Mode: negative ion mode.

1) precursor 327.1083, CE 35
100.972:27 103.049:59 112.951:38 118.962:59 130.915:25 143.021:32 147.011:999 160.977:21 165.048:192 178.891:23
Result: The ion is C15H19O8-. A better scan would help confirm this. Some main peaks are unassigned, so the spectrum may be mixed. tR 38.4 min.

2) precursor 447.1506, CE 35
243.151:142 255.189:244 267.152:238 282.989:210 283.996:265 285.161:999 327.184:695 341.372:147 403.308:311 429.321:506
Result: Best ion formula, uncertain: C19H27O12-. A better scan would help confirm this. Some main peaks are unassigned, so the spectrum may be mixed. tR 39.8 min.

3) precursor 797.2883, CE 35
427.368:42 470.532:92 643.335:34 675.268:999[C34H43O14-] 676.260:351[C30H44O17-•] 710.310:102 711.339:96 752.471:45 753.414:138 764.279:36
Result: Best ion formula, uncertain: C37H49O19-. tR 41.9 min.

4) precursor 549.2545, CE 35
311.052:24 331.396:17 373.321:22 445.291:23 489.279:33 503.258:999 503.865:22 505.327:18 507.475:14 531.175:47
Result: Best ion formula, uncertain: C25H41O13-. Some main peaks are unassigned, so the spectrum may be mixed. tR 42.3 min.

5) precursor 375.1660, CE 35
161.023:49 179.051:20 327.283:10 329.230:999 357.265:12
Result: The ion is C17H27O9-. A better scan would help confirm this. Some main peaks are unassigned, so the spectrum may be mixed. tR 43.9 min.

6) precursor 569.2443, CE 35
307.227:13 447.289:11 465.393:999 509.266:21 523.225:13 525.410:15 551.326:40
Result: Best ion formula, uncertain: C24H41O15-. This ion alone may not settle the call. Some main peaks are unassigned, so the spectrum may be mixed. tR 44.1 min.

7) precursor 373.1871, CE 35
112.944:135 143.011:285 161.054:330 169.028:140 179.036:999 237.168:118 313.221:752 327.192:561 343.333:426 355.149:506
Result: Best ion formula, uncertain: C18H29O8-. Some main peaks are unassigned, so the spectrum may be mixed. tR 44.2 min.

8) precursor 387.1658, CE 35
160.860:20 181.192:27 183.123:191 203.031:22 207.210:21 225.150:162[C13H21O3-] 267.079:17 297.092:13 327.144:999[C16H23O7-] 345.267:671
Result: Best ion formula, uncertain: C18H27O9-. tR 44.8 min.

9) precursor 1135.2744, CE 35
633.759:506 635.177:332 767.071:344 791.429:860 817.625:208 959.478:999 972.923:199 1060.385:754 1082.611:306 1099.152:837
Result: Best ion formula, uncertain: C50H55O30-. A better scan would help confirm this. Some main peaks are unassigned, so the spectrum may be mixed. tR 45.2 min.

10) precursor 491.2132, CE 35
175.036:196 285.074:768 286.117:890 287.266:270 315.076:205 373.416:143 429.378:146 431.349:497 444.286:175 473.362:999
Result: Best ion formula, uncertain: C22H35O12-. A better scan would help confirm this. Some main peaks are unassigned, so the spectrum may be mixed. tR 46.8 min.

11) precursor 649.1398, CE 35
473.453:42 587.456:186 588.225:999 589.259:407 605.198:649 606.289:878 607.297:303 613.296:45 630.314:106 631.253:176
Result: Best ion formula, uncertain: C29H29O17-. A better scan would help confirm this. Some main peaks are unassigned, so the spectrum may be mixed. tR 49.6 min.

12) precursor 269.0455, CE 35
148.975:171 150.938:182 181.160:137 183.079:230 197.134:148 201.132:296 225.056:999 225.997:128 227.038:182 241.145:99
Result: Likely formula C15H10O5 ([M-H]-, ion C15H9O5-). tR 50.1 min.

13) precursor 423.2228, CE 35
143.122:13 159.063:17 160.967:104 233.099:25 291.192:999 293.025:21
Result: Best ion formula, uncertain: C19H35O10-. A better scan would help confirm this. Some main peaks are unassigned, so the spectrum may be mixed. tR 51.7 min.

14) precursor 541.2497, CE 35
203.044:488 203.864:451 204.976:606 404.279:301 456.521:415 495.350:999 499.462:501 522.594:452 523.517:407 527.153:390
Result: Best ion formula, uncertain: C23H41O14-. Some main peaks are unassigned, so the spectrum may be mixed. tR 53.2 min.

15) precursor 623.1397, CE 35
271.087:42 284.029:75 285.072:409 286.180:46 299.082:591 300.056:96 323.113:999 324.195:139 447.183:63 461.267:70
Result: The ion is C31H27O14-. A better scan would help confirm this. tR 54.4 min.

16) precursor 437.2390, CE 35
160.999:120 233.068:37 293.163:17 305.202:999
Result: Best ion formula, uncertain: C20H37O10-. Some main peaks are unassigned, so the spectrum may be mixed. tR 54.7 min.

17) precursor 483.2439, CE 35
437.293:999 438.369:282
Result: Best ion formula, uncertain: C21H39O12-. This ion alone may not settle the call. Some main peaks are unassigned, so the spectrum may be mixed. tR 54.7 min.

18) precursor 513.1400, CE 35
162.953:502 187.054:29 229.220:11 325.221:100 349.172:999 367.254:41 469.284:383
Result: The ion is C26H25O11-. A better scan would help confirm this. Some main peaks are unassigned, so the spectrum may be mixed. tR 56.7 min.

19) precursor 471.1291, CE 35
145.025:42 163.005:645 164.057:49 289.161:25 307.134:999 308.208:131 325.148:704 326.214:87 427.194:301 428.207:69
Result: The ion is C24H23O10-. A better scan would help confirm this. tR 57.8 min.

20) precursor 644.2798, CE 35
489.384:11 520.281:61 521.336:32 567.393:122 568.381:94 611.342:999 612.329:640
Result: Best ion formula, uncertain: C35H39N4O8-. The selected precursor is its M+1 isotope peak. tR 60.0 min.

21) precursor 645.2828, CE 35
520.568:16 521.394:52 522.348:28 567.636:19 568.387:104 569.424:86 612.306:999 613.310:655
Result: Best ion formula, uncertain: C35H39N4O8-. The selected precursor is its M+2 isotope peak. tR 60.2 min.

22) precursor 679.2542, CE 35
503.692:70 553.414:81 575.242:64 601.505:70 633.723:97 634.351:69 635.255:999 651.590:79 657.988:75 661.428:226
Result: Best ion formula, uncertain: C35H40ClN4O8-. This ion alone may not settle the call. tR 60.4 min.

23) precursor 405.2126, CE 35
282.833:91 287.279:62 307.166:58 341.225:264 359.206:999[C18H31O7-] 360.781:106 369.252:58 371.297:59 386.316:84 387.265:267
Result: Best ion formula, uncertain: C19H33O9-. tR 60.5 min.

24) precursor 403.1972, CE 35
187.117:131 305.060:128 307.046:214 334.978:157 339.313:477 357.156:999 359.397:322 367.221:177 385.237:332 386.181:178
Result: Precursor loses HCl to 367.221, C2H6O to 357.156. tR 60.7 min.

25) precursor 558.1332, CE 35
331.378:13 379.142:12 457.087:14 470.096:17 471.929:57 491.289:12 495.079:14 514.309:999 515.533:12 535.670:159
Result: Best ion formula, uncertain: C27H25O13-. The selected precursor is its M+1 isotope peak. tR 60.7 min.

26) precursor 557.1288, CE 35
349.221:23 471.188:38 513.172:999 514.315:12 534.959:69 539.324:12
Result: Best ion formula, uncertain: C27H25O13-. A better scan would help confirm this. Some main peaks are unassigned, so the spectrum may be mixed. tR 60.8 min.

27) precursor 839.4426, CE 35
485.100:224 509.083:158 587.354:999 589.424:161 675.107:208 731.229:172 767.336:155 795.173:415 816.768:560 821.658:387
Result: Best ion formula, uncertain: C43H67O16-. A better scan would help confirm this. Some main peaks are unassigned, so the spectrum may be mixed. tR 61.5 min.

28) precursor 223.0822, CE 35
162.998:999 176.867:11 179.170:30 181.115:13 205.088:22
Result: The ion is C8H15O7-. A better scan would help confirm this. Some main peaks are unassigned, so the spectrum may be mixed. tR 64.2 min.

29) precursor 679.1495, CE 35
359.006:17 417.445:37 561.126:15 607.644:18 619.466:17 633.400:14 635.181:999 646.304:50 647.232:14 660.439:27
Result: Formula candidates: C41H25F2N2O4S- 0.21; C44H24FN2O3S- 0.15. tR 64.2 min.

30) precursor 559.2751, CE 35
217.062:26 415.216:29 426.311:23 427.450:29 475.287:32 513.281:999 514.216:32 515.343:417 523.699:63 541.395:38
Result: Best ion formula, uncertain: C27H43O12-. A better scan would help confirm this. Some main peaks are unassigned, so the spectrum may be mixed. tR 64.5 min.

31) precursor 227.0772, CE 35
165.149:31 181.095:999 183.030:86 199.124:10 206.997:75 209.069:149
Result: Best ion formula, uncertain: C7H15O8-. This ion alone may not settle the call. Some main peaks are unassigned, so the spectrum may be mixed. tR 64.7 min.

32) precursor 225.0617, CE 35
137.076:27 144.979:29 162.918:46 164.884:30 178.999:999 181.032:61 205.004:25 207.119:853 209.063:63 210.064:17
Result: The ion is C7H13O8-. A better scan would help confirm this. Some main peaks are unassigned, so the spectrum may be mixed. tR 65.6 min.

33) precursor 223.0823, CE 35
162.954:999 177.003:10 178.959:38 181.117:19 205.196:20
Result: Best ion formula, uncertain: C8H15O7-. A better scan would help confirm this. Some main peaks are unassigned, so the spectrum may be mixed. tR 65.7 min.

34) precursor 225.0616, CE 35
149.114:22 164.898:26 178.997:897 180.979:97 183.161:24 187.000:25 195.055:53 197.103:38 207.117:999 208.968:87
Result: The ion is C7H13O8-. A better scan would help confirm this. Some main peaks are unassigned, so the spectrum may be mixed. tR 66.8 min.

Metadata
Listed for the study as a whole: Petroselinum crispum, blank sample
Acquired on: LTQ-FT (Thermo Fisher Scientific)
This injection: organism: Petroselinum crispum; treatment: cultivation shelf grown; cultivar: Paramount; tissue: shoot
Title: LC-MS analysis of parsley
Repository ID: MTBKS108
